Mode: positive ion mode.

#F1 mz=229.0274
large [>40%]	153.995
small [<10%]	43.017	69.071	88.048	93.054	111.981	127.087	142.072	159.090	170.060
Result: Tentative composition C11H10KO3+. Another ion of the same compound would help confirm this. Some main peaks are unassigned, so the spectrum may be mixed. The spectrum may be mixed. tR 200 s.

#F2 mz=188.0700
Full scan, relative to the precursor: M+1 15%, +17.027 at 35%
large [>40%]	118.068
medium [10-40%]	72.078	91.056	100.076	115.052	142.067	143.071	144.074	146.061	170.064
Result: The ion is C11H10NO2+. This scan alone may not settle the call. Some main peaks are unassigned, so the spectrum may be mixed. tR 195 s.

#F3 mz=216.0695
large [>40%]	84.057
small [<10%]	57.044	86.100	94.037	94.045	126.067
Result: Tentative composition C9H14NO3S+. Another ion of the same compound would help confirm this. Estimated probability 0.52. The spectrum may be mixed. tR 194 s.

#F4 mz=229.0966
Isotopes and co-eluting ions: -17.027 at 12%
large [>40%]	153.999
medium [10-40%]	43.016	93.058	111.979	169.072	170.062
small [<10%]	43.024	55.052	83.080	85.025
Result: The ion is C13H13N2O2+. This scan alone may not settle the call. Some main peaks are unassigned, so the spectrum may be mixed. tR 195 s.

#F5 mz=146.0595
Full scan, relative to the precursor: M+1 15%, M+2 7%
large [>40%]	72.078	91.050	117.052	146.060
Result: Tentative composition C9H8NO+. Some main peaks are unassigned, so the spectrum may be mixed. tR 205 s.

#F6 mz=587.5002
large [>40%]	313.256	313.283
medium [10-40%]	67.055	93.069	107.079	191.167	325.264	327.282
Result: Tentative composition C38H67O4+. This scan alone may not settle the call. tR 199 s.

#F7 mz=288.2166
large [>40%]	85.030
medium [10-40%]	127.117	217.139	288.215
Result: Tentative composition C15H30NO4+. Some main peaks are unassigned, so the spectrum may be mixed. The spectrum may be mixed. tR 193 s.

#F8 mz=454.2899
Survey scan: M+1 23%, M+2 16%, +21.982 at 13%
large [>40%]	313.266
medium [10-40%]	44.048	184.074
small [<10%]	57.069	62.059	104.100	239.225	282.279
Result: The ion is C21H45NO7P+. Class: Glycerophospholipids. This scan alone may not settle the call. Estimated probability 0.95. tR 191 s.

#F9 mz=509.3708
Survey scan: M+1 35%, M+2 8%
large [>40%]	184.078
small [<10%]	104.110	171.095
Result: Tentative composition C25H54N2O6P+. This scan alone may not settle the call. Some main peaks are unassigned, so the spectrum may be mixed. tR 199 s.

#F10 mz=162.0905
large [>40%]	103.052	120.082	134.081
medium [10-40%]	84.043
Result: Precursor loses C6H6 to 84.043. Tentative composition C10H12NO+. Estimated probability 0.88. The spectrum may be mixed. tR 199 s.

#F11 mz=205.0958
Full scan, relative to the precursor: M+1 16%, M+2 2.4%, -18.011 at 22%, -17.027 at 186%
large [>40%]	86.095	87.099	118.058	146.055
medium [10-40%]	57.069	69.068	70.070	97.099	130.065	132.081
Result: Precursor loses C2H5NO2 to 130.065. Tentative composition C11H13N2O2+. Some main peaks are unassigned, so the spectrum may be mixed. tR 203 s.

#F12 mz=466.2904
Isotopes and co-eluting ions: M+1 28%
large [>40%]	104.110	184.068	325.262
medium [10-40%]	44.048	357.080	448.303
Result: Tentative composition C22H45NO7P+. Some main peaks are unassigned, so the spectrum may be mixed. tR 193 s.

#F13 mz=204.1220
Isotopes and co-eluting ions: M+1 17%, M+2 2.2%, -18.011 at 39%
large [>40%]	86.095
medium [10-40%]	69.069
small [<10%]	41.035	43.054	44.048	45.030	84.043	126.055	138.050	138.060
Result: The ion is C9H18NO4+. This scan alone may not settle the call. Some main peaks are unassigned, so the spectrum may be mixed. tR 198 s.

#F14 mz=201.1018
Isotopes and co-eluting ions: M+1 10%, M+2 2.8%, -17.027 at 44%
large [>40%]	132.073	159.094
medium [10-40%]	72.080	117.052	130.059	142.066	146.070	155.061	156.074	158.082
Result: Precursor loses C2H6O to 155.061. Tentative composition C12H13N2O+. This scan alone may not settle the call. Some main peaks are unassigned, so the spectrum may be mixed. tR 201 s.

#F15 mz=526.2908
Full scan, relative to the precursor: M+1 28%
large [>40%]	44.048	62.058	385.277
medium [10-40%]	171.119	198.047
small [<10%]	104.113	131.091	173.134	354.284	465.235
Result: Tentative composition C27H45NO7P+. Class: Glycerophospholipids. Estimated probability 0.79. tR 190 s.

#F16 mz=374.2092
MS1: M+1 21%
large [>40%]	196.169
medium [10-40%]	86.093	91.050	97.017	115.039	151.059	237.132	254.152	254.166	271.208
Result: Small ions: 115.039 C5H7O3+. Ranked ion formulas (unconfirmed): C17H32N3O4S+ 0.13. tR 200 s.

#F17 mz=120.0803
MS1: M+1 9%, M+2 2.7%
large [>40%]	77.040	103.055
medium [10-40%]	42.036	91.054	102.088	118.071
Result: Precursor loses NH3 to 103.055. The ion is C8H10N+. This scan alone may not settle the call. Some main peaks are unassigned, so the spectrum may be mixed. tR 192 s.

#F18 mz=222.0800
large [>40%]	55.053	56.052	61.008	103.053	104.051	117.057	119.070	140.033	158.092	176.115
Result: The ion is C8H16NO4S+. This scan alone may not settle the call. The spectrum may be mixed. tR 203 s.

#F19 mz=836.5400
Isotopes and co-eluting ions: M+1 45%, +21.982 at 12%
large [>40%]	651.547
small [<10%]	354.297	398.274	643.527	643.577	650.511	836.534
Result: Tentative composition C46H79NO10P+. Estimated probability 0.78. tR 197 s.

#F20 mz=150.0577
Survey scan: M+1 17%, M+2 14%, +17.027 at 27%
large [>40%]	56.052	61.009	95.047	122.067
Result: Tentative composition C5H12NO2S+. Some main peaks are unassigned, so the spectrum may be mixed. tR 190 s.

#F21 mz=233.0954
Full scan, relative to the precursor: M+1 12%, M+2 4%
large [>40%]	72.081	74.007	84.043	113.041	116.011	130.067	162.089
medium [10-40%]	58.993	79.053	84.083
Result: Ion C9H17N2O3S+, likely [M+H]+ of C9H16N2O3S; structure open. Class: Carboxylic acids and derivatives. Estimated probability 0.91. tR 192 s.
Chance of each structure for C9H16N2O3S [M+H]+: CCCC1NC(C(=O)NCC(=O)O)CS1 (in silico) 0.11; CC(C)C1NC(C(=O)NCC(=O)O)CS1 (in silico) 0.04; other 0.85

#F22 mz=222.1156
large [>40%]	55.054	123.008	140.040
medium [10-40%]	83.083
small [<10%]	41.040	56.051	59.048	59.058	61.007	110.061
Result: Tentative composition C9H20NO3S+. This scan alone may not settle the call. Some main peaks are unassigned, so the spectrum may be mixed. tR 192 s.

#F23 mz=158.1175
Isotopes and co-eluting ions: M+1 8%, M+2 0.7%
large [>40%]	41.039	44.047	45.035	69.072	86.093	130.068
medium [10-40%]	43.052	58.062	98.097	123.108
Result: Precursor loses C2H4O2 to 98.097. The ion is C8H16NO2+. This scan alone may not settle the call. Some main peaks are unassigned, so the spectrum may be mixed. tR 201 s.

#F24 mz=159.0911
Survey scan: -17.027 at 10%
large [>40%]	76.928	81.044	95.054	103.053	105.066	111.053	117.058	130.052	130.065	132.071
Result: Precursor loses C6H6 to 81.044. Ion C10H11N2+, likely [M+H]+ of C10H10N2; structure open. Estimated probability 0.70. tR 204 s.

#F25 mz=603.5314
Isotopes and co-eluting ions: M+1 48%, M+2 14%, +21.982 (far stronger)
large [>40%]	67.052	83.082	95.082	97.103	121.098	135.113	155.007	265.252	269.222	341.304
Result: Tentative composition C39H71O4+. tR 195 s.

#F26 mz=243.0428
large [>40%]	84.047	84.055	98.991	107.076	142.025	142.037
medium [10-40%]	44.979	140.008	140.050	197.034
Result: Ranked ion formulas (unconfirmed): C9H11N2O4S+ 0.25. tR 194 s.

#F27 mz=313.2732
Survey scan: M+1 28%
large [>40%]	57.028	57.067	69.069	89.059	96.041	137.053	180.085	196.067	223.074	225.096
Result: Tentative composition C19H37O3+. This scan alone may not settle the call. Some main peaks are unassigned, so the spectrum may be mixed. tR 190 s.

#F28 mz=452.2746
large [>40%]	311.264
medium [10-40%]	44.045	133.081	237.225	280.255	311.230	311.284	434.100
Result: Tentative composition C21H43NO7P+. tR 192 s.

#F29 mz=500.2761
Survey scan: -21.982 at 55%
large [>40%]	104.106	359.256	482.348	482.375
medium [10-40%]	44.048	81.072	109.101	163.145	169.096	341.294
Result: Precursor loses C2H8NO4P to 359.256. Tentative composition C23H44NNaO7P+. Another ion of the same compound would help confirm this. Some main peaks are unassigned, so the spectrum may be mixed. tR 192 s.

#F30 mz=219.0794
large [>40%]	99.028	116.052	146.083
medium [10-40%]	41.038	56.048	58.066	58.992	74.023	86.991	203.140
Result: Ion C8H15N2O3S+, likely [M+H]+ of C8H14N2O3S; structure open. Class: Carboxylic acids and derivatives. This scan alone may not settle the call. Estimated probability 0.93. tR 196 s.
Chance of each structure for C8H14N2O3S [M+H]+: CC1(C)NC(C(=O)NCC(=O)O)CS1 (in silico) 0.10; CCC1NC(C(=O)NCC(=O)O)CS1 (in silico) 0.06; C=CCSCC(N)C(=O)NCC(=O)O (in silico) 0.03; other 0.81

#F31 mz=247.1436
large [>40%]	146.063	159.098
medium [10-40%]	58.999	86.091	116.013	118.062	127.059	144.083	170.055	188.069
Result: The ion is C12H24O3P+. May be an in-source fragment. Some main peaks are unassigned, so the spectrum may be mixed. The spectrum may be mixed. tR 191 s.

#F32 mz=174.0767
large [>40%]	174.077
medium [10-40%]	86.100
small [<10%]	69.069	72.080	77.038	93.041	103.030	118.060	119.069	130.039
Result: Small ions: 72.080 C4H10N+, 69.069 C5H9+. tR 200 s.

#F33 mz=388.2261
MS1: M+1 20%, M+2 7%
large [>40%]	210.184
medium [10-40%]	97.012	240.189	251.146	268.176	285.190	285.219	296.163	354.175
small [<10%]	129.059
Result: Ranked ion formulas (unconfirmed): C18H34N3O4S+ 0.58. Top candidate: [M+H]+ of C18H33N3O4S. tR 200 s.

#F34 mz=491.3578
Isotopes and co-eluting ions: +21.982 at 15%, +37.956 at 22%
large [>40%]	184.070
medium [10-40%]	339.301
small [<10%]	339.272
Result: Tentative composition C25H52N2O5P+. Another ion of the same compound would help confirm this. Some main peaks are unassigned, so the spectrum may be mixed. tR 193 s.

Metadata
Organism: Homo sapiens
Mass spectrometer: ABI Sciex 6600 TripleTOF
Genotype: wild type
Material: Cultured cells
Strain: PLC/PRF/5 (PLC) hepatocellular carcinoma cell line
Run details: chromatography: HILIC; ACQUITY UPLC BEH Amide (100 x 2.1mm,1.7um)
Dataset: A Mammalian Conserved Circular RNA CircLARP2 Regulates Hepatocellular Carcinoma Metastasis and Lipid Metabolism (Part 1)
